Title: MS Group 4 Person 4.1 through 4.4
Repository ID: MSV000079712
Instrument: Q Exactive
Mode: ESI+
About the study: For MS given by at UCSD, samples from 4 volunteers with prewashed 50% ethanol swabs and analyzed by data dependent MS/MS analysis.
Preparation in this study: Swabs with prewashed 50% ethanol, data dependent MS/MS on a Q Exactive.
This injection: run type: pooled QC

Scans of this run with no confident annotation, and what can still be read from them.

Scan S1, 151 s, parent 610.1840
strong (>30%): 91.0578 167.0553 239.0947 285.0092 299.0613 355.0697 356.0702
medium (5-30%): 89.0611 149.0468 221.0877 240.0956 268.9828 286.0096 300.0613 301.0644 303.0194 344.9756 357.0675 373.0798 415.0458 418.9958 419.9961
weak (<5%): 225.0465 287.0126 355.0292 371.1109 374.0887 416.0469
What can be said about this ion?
Reads as siloxane background ion. Estimated probability 0.95.

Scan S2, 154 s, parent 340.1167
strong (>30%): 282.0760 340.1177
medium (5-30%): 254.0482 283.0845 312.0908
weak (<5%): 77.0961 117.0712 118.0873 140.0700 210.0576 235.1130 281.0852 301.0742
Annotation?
Ion formula probably C19H18NO5+. Estimated probability 0.73.
Fragment ions: 340.1177: C19H18NO5+ precursor | 283.0845: C16H13NO4+• | 282.0760: C16H12NO4+ | 235.1130: C17H15O+ | 140.0700: C7H10NO2+

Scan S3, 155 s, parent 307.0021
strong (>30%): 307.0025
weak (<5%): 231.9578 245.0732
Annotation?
The ion is C10H9ClN4NaO2S+. This ion alone may not settle the call.

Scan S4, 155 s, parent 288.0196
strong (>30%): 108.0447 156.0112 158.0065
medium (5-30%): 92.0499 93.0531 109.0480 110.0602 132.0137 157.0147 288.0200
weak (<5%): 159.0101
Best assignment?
Tentatively Cc1onc(NS(=O)(=O)c2ccc(N)cc2)c1Cl (C10H10ClN3O3S, [M+H]+). Estimated probability 0.67.
Fragment ions: 288.0200: C10H11ClN3O3S+ precursor | 156.0112: C6H6NO2S+ | 110.0602: C6H8NO+ | 108.0447: C6H6NO+ | 92.0499: C6H6N+
Candidates for C10H10ClN3O3S [M+H]+, with the chance of each: Cc1onc(NS(=O)(=O)c2ccc(N)cc2)c1Cl: 0.67 | other: 0.33

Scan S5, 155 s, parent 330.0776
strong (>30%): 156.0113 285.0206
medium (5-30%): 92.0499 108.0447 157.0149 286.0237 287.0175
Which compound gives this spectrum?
Mass differences fit C2H7N to 285.0206. Small ions: 108.0447 C6H6NO+, 92.0499 C6H6N+.

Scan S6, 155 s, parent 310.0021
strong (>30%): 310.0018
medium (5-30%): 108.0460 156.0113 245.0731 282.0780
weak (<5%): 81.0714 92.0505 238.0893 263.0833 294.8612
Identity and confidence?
The ion is C10H10ClN3NaO3S+. This ion alone may not settle the call.

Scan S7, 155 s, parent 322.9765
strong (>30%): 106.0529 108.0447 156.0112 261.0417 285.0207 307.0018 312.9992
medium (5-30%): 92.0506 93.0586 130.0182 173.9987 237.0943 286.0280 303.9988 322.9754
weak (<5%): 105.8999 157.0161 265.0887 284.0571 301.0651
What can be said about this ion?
The ion is C10H9ClKN4O2S+. This ion alone may not settle the call. Much of the strong signal is not assigned to this ion.

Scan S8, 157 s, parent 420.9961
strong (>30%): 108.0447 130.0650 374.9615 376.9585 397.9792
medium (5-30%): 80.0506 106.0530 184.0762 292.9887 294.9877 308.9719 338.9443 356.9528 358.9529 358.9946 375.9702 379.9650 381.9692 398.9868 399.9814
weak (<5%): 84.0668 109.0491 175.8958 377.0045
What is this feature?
Small ions: 130.0650 C9H8N+, 108.0447 C6H6NO+. Possible markers: 130.0650 (indole methylene).

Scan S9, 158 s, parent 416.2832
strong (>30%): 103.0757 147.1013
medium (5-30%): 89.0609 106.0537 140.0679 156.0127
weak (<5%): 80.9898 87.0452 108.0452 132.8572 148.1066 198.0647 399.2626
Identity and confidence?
Formula candidates: C22H42NO4S+, score 0.27. Small ions: 103.0757 C5H11O2+.

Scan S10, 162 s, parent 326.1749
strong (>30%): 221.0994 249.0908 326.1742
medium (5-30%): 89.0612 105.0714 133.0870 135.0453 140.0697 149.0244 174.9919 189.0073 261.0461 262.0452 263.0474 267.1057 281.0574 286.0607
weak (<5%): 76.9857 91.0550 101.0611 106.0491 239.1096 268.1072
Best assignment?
Ion formula probably C20H24NO3+. Much of the strong signal is not assigned to this ion.

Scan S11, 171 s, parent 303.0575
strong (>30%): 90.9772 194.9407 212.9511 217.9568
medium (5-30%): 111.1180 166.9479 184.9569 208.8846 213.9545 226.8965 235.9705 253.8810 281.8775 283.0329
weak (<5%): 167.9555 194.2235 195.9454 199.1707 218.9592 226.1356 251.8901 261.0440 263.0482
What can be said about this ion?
Reads as inorganic or metal-containing ion. Estimated probability 0.80.

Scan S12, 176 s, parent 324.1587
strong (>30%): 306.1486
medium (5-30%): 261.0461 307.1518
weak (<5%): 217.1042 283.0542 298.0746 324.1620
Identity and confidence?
Formula candidates: C20H22NO3+, score 0.94. The first would be C20H21NO3 as [M+H]+. Mass differences fit H2O to 306.1486.

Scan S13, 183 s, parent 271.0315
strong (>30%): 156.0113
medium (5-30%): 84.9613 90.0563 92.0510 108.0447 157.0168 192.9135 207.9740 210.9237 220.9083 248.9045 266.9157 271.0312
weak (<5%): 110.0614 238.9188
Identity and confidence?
Ion formula probably C9H11N4O2S2+. The call may need more than this one scan. Estimated probability 0.52.
Fragment ions: 271.0312: C9H11N4O2S2+ precursor | 156.0113: C6H6NO2S+ | 108.0447: C6H6NO+
Candidates for C9H10N4O2S2 [M+H]+, with the chance of each: sulfamethizole, Cc1nnc(NS(=O)(=O)c2ccc(N)cc2)s1: 0.32 | other: 0.68

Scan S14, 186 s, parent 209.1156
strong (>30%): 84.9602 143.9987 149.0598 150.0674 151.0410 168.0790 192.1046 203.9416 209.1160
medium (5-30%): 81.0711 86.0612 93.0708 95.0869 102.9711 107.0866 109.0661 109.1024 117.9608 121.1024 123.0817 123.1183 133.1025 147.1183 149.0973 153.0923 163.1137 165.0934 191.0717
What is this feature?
Ion formula probably C10H18NaO3+. The call may need more than this one scan. Much of the strong signal is not assigned to this ion.

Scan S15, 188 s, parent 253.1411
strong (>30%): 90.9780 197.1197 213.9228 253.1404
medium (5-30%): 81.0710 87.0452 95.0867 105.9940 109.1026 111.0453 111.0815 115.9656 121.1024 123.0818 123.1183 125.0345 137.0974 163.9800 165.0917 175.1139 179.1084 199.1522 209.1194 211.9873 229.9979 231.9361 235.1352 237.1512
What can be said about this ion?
Ion formula probably C12H22NaO4+. The call may need more than this one scan.

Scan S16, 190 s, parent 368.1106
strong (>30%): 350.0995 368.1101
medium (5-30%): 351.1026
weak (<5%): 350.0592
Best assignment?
C18H19NNaO6+; most likely C18H19NO6 as [M+Na]+. No structure assigned. This ion alone may not settle the call. Estimated probability 0.89.
Fragment ions: 368.1101: C18H19NNaO6+ precursor | 350.0995: C18H17NNaO5+

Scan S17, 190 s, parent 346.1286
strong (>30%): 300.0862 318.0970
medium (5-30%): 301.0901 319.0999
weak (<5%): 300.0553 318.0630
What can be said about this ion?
C18H20NO6+; most likely C18H19NO6 as [M+H]+. No structure assigned.

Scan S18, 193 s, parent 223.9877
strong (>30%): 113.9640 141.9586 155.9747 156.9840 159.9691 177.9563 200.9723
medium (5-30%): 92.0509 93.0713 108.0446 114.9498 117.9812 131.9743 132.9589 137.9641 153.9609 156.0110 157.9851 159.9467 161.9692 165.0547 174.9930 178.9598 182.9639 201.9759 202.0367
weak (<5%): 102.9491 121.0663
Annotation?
Reads as inorganic or metal-containing ion. Estimated probability 0.80.

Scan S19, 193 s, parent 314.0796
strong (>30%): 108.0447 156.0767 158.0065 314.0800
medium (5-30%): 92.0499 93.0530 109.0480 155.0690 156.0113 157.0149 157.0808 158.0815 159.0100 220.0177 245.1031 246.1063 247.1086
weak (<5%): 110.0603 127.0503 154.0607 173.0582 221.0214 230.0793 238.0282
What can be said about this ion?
Small ions: 158.0815 C7H12NO3+, 156.0767 C6H10N3O2+, 108.0447 C6H6NO+, 92.0499 C6H6N+.
